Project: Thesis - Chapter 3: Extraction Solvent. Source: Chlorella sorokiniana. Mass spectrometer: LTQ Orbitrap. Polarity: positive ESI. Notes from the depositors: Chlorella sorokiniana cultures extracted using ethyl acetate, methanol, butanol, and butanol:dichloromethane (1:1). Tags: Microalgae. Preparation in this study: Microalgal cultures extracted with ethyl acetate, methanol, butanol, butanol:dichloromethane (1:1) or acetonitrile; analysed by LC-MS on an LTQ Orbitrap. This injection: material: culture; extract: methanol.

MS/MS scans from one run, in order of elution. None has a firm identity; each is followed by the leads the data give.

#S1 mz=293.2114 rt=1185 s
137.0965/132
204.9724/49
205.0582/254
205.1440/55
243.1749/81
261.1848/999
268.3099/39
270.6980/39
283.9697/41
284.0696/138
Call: Tentative formulas, best first: C18H29O3+ (35% of fragment height). Mass differences fit CH4O to 261.1848. Low-mass fragments fit 137.0965 C9H13O+.

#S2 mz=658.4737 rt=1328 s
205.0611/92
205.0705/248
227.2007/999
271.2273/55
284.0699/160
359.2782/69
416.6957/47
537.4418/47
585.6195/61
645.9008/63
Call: Unknown.

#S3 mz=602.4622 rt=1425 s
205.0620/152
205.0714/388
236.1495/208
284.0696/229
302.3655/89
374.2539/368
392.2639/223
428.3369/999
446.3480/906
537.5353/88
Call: Tentative composition C33H64NO8+.

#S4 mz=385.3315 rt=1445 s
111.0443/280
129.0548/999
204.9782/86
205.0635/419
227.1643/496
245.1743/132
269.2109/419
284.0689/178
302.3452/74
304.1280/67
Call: Tentative formulas, best first: C23H45O4+ (47% of fragment height). Top candidate: [M+H]+ of C23H44O4. Low-mass fragments fit 129.0548 C6H9O3+, 111.0443 C6H7O2+.

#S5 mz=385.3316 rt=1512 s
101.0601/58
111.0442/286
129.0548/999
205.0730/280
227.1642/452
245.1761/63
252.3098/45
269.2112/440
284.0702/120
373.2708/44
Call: Tentative formulas, best first: C23H45O4+ (49% of fragment height). Top candidate: [M+H]+ of C23H44O4. Low-mass fragments fit 129.0548 C6H9O3+, 111.0442 C6H7O2+, 101.0601 C5H9O2+.

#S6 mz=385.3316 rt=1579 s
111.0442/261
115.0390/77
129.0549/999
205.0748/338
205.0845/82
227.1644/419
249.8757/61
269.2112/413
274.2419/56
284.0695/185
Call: Tentative formulas, best first: C23H45O4+ (44% of fragment height). Low-mass fragments fit 129.0549 C6H9O3+, 115.0390 C5H7O3+, 111.0442 C6H7O2+.

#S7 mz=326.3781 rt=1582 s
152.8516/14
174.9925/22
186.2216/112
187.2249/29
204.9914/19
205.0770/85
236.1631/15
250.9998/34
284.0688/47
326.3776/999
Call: Tentatively Didecyl-dimethylammonium, CCCCCCCCCC[N+](C)(C)CCCCCCCCCC or a related isomer (C22H48N, [M]+).

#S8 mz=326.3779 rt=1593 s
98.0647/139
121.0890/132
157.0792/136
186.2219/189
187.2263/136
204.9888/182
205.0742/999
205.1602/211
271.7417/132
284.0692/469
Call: Tentative composition C22H48N+. This scan alone may not settle the call. Some main peaks are unassigned, so the spectrum may be mixed.
